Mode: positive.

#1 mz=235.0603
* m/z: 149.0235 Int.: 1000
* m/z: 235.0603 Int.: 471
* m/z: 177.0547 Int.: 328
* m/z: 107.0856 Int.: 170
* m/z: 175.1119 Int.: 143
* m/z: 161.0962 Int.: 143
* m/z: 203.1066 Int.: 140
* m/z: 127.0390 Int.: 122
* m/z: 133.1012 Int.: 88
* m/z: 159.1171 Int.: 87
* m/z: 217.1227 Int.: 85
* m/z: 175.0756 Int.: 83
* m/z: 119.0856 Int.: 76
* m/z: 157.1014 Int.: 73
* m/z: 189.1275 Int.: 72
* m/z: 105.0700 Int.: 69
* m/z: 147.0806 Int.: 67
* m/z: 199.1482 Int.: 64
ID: Ranked ion formulas (unconfirmed): C12H11O5+ 0.61. If right, neutral C12H10O5, [M+H]+. Assuming C12H11O5+: peaks explained: 177.0547 C10H9O3+, 149.0235 C8H5O3+, 147.0806 C10H11O+, 127.0390 C6H7O3+, 119.0856 C9H11+, 105.0700 C8H9+. Eluted at 496 s.

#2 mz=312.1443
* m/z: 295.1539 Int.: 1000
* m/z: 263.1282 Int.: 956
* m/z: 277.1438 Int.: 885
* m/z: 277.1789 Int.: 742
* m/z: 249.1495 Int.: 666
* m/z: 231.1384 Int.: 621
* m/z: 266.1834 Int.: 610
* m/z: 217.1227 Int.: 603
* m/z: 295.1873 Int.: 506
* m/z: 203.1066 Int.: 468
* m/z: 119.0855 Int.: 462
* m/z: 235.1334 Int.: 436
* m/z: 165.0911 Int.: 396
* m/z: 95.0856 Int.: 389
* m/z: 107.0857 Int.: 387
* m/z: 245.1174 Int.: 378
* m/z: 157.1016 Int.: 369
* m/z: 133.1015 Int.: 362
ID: Ion formula probably C15H22NO6+. The call may need more than this one scan. Confidence 0.59. Eluted at 497 s.
Peaks: 95.0856 C7H11+; 107.0857 C8H11+; 119.0855 C9H11+ loss of C6H11NO6; 133.1015 C10H13+ loss of C5H9NO6; 157.1016 C12H13+ loss of C3H9NO6; 165.0911 C10H13O2+ loss of C5H9NO4; 203.1066 C13H15O2+ loss of C2H7NO4; 217.1227 C14H17O2+ loss of CH5NO4; 235.1334 C14H19O3+ loss of CH3NO3

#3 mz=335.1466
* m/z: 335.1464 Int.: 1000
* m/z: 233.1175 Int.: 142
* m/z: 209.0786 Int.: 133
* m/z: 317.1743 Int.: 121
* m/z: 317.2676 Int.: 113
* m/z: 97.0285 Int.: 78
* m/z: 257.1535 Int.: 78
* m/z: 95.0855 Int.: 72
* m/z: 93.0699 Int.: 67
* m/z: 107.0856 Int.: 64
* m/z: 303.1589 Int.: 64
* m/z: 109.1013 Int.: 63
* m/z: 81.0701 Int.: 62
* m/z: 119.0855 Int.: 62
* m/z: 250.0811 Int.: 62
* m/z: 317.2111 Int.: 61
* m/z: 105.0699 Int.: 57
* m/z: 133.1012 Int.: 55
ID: Ion formula probably C16H24NaO6+. Confidence 0.54. Eluted at 518 s.
Peaks: 81.0701 C6H9+; 93.0699 C7H9+; 95.0855 C7H11+; 97.0285 C5H5O2+; 105.0699 C8H9+; 107.0856 C8H11+; 109.1013 C8H13+; 119.0855 C9H11+; 133.1012 C10H13+; 209.0786 C9H14NaO4+ loss of C7H10O2; 233.1175 C14H17O3+ loss of C2H7NaO3; 250.0811 C11H15NaO5+•; 335.1464 C16H24NaO6+ precursor

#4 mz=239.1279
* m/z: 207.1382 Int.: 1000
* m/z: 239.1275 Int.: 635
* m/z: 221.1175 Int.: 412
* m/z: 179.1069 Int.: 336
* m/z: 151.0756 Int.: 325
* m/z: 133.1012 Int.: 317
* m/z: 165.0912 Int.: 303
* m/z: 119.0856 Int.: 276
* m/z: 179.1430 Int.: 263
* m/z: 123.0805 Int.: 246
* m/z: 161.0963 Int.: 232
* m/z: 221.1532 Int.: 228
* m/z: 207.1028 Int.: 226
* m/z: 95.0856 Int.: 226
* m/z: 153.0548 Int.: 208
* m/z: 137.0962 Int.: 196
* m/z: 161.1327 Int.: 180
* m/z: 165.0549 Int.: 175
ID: The ion is C13H19O4+. Confidence 1.00. Eluted at 524 s.
Peaks: 95.0856 C7H11+ loss of C6H8O4; 119.0856 C9H11+ loss of C4H8O4; 123.0805 C8H11O+ loss of C5H8O3; 133.1012 C10H13+ loss of C3H6O4; 137.0962 C9H13O+ loss of C4H6O3; 151.0756 C9H11O2+ loss of C4H8O2; 153.0548 C8H9O3+ loss of C5H10O; 161.0963 C11H13O+ loss of C2H6O3; 161.1327 C12H17+ loss of CH2O4; 165.0549 C9H9O3+ loss of C4H10O; 165.0912 C10H13O2+ loss of C3H6O2; 179.1069 C11H15O2+ loss of C2H4O2; 207.1028 C12H15O3+ loss of CH4O; 221.1175 C13H17O3+ loss of H2O; 239.1275 C13H19O4+ precursor

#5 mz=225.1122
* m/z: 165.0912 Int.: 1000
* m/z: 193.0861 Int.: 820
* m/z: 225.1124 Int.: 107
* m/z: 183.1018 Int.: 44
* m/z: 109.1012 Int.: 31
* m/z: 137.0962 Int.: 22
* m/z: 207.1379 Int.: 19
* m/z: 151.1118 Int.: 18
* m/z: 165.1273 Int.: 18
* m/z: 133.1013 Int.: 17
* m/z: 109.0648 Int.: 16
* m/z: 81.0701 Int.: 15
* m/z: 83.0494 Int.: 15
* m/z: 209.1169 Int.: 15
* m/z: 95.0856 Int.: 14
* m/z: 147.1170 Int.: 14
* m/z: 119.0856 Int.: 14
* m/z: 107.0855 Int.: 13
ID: Ion C12H17O4+, likely [M+H]+ of C12H16O4; structure open. Confidence 0.78. Eluted at 546 s.
Peaks: 165.0912 C10H13O2+ loss of C2H4O2; 183.1018 C10H15O3+ loss of C2H2O; 193.0861 C11H13O3+ loss of CH4O; 225.1124 C12H17O4+ precursor

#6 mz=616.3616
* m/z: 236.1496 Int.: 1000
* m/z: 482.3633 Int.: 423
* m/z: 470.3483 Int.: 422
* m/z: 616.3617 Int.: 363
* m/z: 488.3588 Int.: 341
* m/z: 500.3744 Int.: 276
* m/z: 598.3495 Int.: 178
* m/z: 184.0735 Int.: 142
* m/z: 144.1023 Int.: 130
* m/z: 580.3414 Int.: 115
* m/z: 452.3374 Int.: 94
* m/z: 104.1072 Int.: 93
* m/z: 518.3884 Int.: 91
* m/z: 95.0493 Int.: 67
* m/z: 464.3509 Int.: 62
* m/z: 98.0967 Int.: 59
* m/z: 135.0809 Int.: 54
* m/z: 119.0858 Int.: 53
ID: Precursor loses 2 H2O to 580.3414. By mass alone: 144.1023 C7H14NO2+, 135.0809 C9H11O+, 119.0858 C9H11+, 104.1072 C5H14NO+, 98.0967 C6H12N+, 95.0493 C6H7O+. Eluted at 558 s.

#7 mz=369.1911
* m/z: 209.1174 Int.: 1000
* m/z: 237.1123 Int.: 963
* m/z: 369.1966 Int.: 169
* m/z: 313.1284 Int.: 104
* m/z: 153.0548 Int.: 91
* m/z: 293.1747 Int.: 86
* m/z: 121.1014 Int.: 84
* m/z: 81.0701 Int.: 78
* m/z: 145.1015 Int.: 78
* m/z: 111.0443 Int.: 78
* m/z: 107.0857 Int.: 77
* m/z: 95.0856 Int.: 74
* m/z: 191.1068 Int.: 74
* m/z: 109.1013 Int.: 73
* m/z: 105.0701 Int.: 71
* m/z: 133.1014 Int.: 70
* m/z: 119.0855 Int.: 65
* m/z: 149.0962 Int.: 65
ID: Ion formula probably C19H29O7+. Confidence 0.63. Eluted at 561 s.
Peaks: 81.0701 C6H9+; 95.0856 C7H11+; 105.0701 C8H9+; 107.0857 C8H11+; 109.1013 C8H13+; 111.0443 C6H7O2+; 119.0855 C9H11+; 121.1014 C9H13+; 133.1014 C10H13+; 145.1015 C11H13+; 149.0962 C10H13O+; 153.0548 C8H9O3+; 191.1068 C12H15O2+ loss of C7H14O5; 209.1174 C12H17O3+ loss of C7H12O4; 237.1123 C13H17O4+ loss of C6H12O3; 293.1747 C17H25O4+ loss of C2H4O3; 313.1284 C15H21O7+ loss of C4H8

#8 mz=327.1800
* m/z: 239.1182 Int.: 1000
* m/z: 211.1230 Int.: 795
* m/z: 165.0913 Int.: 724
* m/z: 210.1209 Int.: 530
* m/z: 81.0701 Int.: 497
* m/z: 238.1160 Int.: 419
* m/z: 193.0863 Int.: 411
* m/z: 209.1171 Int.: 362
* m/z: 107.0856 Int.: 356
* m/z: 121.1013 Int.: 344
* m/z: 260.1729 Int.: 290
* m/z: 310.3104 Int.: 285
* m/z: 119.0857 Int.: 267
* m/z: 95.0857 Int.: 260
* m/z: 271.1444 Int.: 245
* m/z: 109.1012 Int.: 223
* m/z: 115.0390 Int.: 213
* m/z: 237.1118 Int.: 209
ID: Ion formula probably C17H27O6+. This ion alone may not settle the call. Confidence 0.84. Eluted at 607 s.
Peaks: 81.0701 C6H9+; 95.0857 C7H11+; 107.0856 C8H11+; 109.1012 C8H13+; 115.0390 C5H7O3+; 119.0857 C9H11+; 121.1013 C9H13+; 165.0913 C10H13O2+ loss of C7H14O4; 193.0863 C11H13O3+ loss of C6H14O3; 209.1171 C12H17O3+ loss of C5H10O3; 237.1118 C13H17O4+ loss of C4H10O2

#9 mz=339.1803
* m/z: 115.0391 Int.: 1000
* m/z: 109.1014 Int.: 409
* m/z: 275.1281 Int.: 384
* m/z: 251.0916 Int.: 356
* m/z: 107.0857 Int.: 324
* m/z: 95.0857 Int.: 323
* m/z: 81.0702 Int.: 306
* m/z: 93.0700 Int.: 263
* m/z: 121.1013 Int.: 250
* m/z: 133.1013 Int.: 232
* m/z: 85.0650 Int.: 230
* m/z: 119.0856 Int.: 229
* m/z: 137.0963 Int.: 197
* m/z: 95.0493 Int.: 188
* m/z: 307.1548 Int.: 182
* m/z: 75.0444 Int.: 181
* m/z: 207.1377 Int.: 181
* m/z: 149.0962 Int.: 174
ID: Ion formula probably C18H27O6+. Confidence 0.81. Eluted at 608 s.
Peaks: 75.0444 C3H7O2+; 81.0702 C6H9+; 85.0650 C5H9O+; 93.0700 C7H9+; 95.0493 C6H7O+; 95.0857 C7H11+; 107.0857 C8H11+; 109.1014 C8H13+; 115.0391 C5H7O3+; 119.0856 C9H11+; 121.1013 C9H13+; 133.1013 C10H13+; 137.0963 C9H13O+; 149.0962 C10H13O+ loss of C8H14O5; 207.1377 C13H19O2+ loss of C5H8O4; 251.0916 C13H15O5+ loss of C5H12O; 275.1281 C16H19O4+ loss of C2H8O2; 307.1548 C17H23O5+ loss of CH4O

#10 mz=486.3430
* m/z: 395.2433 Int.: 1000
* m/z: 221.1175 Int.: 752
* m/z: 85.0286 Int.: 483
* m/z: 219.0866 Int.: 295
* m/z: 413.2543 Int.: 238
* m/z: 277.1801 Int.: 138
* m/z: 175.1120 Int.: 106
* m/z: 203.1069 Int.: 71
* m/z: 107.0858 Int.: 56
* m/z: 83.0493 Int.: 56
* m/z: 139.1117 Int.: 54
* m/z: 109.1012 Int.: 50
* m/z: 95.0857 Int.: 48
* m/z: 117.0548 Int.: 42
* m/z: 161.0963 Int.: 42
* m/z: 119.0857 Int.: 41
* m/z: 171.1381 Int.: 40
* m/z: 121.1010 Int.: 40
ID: Ranked ion formulas (unconfirmed): C26H48NO7+ 0.44. By mass alone: 139.1117 C9H15O+, 107.0858 C8H11+, 85.0286 C4H5O2+, 83.0493 C5H7O+. Eluted at 616 s.

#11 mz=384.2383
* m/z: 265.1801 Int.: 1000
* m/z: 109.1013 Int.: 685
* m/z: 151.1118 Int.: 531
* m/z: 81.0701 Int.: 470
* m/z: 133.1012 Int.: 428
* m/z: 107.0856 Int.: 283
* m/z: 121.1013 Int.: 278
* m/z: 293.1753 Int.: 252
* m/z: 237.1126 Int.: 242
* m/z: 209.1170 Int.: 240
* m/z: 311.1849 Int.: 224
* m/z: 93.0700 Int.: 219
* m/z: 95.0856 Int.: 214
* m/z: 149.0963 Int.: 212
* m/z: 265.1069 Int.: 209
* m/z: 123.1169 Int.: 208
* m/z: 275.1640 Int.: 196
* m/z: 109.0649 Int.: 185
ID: Ion formula probably C20H34NO6+. Confidence 0.81. Eluted at 629 s.
Peaks: 81.0701 C6H9+; 93.0700 C7H9+; 95.0856 C7H11+; 107.0856 C8H11+; 109.0649 C7H9O+; 109.1013 C8H13+; 121.1013 C9H13+; 123.1169 C9H15+; 133.1012 C10H13+; 149.0963 C10H13O+; 151.1118 C10H15O+; 209.1170 C12H17O3+ loss of C8H17NO3; 237.1126 C13H17O4+ loss of C7H17NO2; 265.1801 C16H25O3+ loss of C4H9NO3; 275.1640 C17H23O3+ loss of C3H11NO3; 293.1753 C17H25O4+ loss of C3H9NO2; 311.1849 C17H27O5+ loss of C3H7NO

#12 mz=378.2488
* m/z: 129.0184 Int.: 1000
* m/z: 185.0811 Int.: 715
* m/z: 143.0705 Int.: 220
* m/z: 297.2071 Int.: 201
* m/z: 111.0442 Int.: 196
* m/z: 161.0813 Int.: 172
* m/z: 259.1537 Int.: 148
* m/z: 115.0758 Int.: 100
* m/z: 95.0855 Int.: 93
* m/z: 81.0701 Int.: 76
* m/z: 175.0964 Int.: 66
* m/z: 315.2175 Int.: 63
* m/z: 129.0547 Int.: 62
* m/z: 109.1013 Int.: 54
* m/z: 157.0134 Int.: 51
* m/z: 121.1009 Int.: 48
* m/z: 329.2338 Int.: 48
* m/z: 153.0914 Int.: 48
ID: [M+NH4]+ of C18H32O7; best candidate, uncertain: Tributyl citrate, CCCCOC(=O)CC(O)(CC(=O)OCCCC)C(=O)OCCCC. Likely class: Carboxylic acids and derivatives. Confidence 0.58. Eluted at 630 s.
Possible structures for C18H32O7 [M+NH4]+ (probability): 0.58 Tributyl citrate, CCCCOC(=O)CC(O)(CC(=O)OCCCC)C(=O)OCCCC; 0.10 tris(2-methylpropyl) 2-hydroxypropane-1,2,3-tricarboxylate, CC(C)COC(=O)CC(O)(CC(=O)OCC(C)C)C(=O)OCC(C)C; 0.04 CCCCOC(=O)CC(O)(CC(=O)OCC(C)C)C(=O)OCC(C)C; 0.28 other
Peaks: 81.0701 C6H9+; 95.0855 C7H11+; 109.1013 C8H13+; 111.0442 C6H7O2+; 115.0758 C6H11O2+; 121.1009 C9H13+; 129.0184 C5H5O4+; 129.0547 C6H9O3+; 143.0705 C7H11O3+; 153.0914 C9H13O2+; 157.0134 C6H5O5+; 161.0813 C7H13O4+; 175.0964 C8H15O4+; 185.0811 C9H13O4+ loss of C9H23NO3; 259.1537 C13H23O5+ loss of C5H13NO2; 297.2071 C17H29O4+ loss of CH7NO3; 315.2175 C17H31O5+ loss of CH5NO2

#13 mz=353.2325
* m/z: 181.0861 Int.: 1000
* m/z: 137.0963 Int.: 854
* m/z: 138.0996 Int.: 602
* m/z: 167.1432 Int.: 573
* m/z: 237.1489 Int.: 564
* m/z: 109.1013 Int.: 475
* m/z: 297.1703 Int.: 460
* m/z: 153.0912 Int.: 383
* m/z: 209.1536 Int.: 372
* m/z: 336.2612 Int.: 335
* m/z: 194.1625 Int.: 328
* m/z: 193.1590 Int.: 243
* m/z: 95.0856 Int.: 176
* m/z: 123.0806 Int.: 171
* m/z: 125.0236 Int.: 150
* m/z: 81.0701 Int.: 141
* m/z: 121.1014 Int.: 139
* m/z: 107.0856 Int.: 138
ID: Ion C20H33O5+, likely [M+H]+ of C20H32O5; structure open. Confidence 0.89. Eluted at 631 s.
Peaks: 81.0701 C6H9+; 95.0856 C7H11+; 107.0856 C8H11+; 109.1013 C8H13+; 121.1014 C9H13+; 123.0806 C8H11O+; 125.0236 C6H5O3+; 137.0963 C9H13O+; 153.0912 C9H13O2+; 167.1432 C11H19O+ loss of C9H14O4; 181.0861 C10H13O3+ loss of C10H20O2; 193.1590 C13H21O+ loss of C7H12O4; 209.1536 C13H21O2+ loss of C7H12O3; 237.1489 C14H21O3+ loss of C6H12O2; 297.1703 C16H25O5+ loss of C4H8

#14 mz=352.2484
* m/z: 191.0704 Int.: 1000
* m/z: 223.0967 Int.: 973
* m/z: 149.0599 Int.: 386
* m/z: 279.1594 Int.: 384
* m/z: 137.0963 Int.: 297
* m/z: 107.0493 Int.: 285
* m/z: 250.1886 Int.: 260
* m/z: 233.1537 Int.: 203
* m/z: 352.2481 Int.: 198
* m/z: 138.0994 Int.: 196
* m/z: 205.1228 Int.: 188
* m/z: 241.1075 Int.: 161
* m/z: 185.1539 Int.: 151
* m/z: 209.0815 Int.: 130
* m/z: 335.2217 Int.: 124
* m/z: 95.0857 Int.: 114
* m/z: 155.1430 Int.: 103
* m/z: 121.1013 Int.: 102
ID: Ion C20H34NO4+, likely [M+NH4]+ of C20H30O4; structure open. Confidence 0.89. Eluted at 636 s.
Peaks: 95.0857 C7H11+; 107.0493 C7H7O+; 121.1013 C9H13+; 137.0963 C9H13O+; 149.0599 C9H9O2+; 155.1430 C10H19O+ loss of C10H15NO3; 185.1539 C11H21O2+ loss of C9H13NO2; 191.0704 C11H11O3+ loss of C9H23NO; 205.1228 C13H17O2+ loss of C7H17NO2; 209.0815 C11H13O4+ loss of C9H21N; 223.0967 C12H15O4+ loss of C8H19N; 233.1537 C15H21O2+ loss of C5H13NO2; 279.1594 C16H23O4+ loss of C4H11N; 335.2217 C20H31O4+ loss of NH3; 352.2481 C20H34NO4+ precursor

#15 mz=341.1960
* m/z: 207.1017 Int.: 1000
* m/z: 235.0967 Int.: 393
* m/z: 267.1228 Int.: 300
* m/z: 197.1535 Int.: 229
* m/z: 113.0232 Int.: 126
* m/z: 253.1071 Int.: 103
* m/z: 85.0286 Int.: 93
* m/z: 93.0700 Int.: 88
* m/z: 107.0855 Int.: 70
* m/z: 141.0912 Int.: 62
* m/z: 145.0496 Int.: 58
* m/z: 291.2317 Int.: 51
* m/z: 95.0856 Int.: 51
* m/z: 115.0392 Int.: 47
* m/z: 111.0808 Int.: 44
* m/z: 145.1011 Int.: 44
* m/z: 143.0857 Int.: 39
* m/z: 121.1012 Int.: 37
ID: Ion C18H29O6+, likely [M+H]+ of C18H28O6; structure open. Confidence 0.87. Eluted at 647 s.
Peaks: 85.0286 C4H5O2+; 93.0700 C7H9+; 95.0856 C7H11+; 107.0855 C8H11+; 111.0808 C7H11O+; 113.0232 C5H5O3+; 115.0392 C5H7O3+; 141.0912 C8H13O2+; 145.0496 C6H9O4+ loss of C12H20O2; 145.1011 C11H13+ loss of C7H16O6; 197.1535 C12H21O2+ loss of C6H8O4; 207.1017 C12H15O3+ loss of C6H14O3; 253.1071 C13H17O5+ loss of C5H12O; 267.1228 C14H19O5+ loss of C4H10O

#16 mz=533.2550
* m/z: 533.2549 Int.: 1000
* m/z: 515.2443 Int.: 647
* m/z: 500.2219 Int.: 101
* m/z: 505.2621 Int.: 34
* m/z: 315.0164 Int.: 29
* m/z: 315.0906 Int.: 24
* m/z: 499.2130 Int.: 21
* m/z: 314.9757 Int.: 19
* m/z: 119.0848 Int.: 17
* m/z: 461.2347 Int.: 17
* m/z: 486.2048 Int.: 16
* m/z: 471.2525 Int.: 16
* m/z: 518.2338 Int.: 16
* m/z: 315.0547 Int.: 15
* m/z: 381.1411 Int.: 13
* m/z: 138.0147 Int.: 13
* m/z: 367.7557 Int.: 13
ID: Ion C33H33N4O3+, likely [M+H]+ of C33H32N4O3; structure open. Likely class: Tetrapyrroles and derivatives. Confidence 0.79. Eluted at 674 s.
Peaks: 500.2219 C32H28N4O2+•; 515.2443 C33H31N4O2+ loss of H2O; 533.2549 C33H33N4O3+ precursor

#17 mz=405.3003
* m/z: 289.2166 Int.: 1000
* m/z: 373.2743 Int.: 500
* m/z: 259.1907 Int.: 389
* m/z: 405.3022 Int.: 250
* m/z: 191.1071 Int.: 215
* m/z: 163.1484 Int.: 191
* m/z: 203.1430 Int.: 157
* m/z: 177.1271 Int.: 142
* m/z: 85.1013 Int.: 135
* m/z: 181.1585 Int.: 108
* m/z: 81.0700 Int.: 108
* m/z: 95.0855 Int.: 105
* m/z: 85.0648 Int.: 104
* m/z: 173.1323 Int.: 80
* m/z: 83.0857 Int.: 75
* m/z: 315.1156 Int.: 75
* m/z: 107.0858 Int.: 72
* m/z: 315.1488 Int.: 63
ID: Ion C25H41O4+, likely [M+H]+ of C25H40O4; structure open. Confidence 0.88. Eluted at 683 s.
Peaks: 81.0700 C6H9+; 83.0857 C6H11+; 85.0648 C5H9O+; 85.1013 C6H13+; 95.0855 C7H11+; 107.0858 C8H11+; 163.1484 C12H19+; 173.1323 C13H17+; 177.1271 C12H17O+; 181.1585 C12H21O+; 191.1071 C12H15O2+; 203.1430 C14H19O+; 259.1907 C14H27O4+ loss of C11H14; 289.2166 C19H29O2+ loss of C6H12O2; 373.2743 C24H37O3+ loss of CH4O; 405.3022 C25H41O4+ precursor

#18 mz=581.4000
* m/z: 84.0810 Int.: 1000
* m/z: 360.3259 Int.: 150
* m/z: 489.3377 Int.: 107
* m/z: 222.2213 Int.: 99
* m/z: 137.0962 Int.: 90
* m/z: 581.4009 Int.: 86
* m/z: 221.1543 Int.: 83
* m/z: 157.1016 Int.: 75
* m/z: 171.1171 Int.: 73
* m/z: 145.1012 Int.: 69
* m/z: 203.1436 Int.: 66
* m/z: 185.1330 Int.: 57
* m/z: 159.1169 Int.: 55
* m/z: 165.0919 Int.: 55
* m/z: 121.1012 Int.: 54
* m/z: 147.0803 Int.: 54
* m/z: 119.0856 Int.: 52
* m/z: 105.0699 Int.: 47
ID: By mass alone: 171.1171 C13H15+, 159.1169 C12H15+, 157.1016 C12H13+, 147.0803 C10H11O+, 145.1012 C11H13+, 137.0962 C9H13O+, 121.1012 C9H13+, 119.0856 C9H11+, 84.0810 C5H10N+. Eluted at 783 s.

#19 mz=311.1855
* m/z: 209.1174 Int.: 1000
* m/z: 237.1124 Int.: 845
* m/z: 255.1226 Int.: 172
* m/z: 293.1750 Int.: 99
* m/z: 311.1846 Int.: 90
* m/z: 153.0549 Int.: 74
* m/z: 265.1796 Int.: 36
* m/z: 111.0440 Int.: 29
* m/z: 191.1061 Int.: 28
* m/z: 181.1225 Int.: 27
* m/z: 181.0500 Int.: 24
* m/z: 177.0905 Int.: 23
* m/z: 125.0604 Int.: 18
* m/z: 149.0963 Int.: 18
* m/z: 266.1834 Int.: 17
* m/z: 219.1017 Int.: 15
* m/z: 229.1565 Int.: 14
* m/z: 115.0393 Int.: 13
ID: Ion C17H27O5+, likely [M+H]+ of C17H26O5; structure open. Confidence 0.83. Eluted at 814 s.
Peaks: 153.0549 C8H9O3+ loss of C9H18O2; 209.1174 C12H17O3+ loss of C5H10O2; 237.1124 C13H17O4+ loss of C4H10O; 255.1226 C13H19O5+ loss of C4H8; 293.1750 C17H25O4+ loss of H2O; 311.1846 C17H27O5+ precursor

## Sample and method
Source given for the study: Ocean Environmental Samples
MS platform: Q Exactive
Sample metadata: method: Q Exactive LC-MS
Study: 220420 PlumesBlooms EnvMetabOrbi
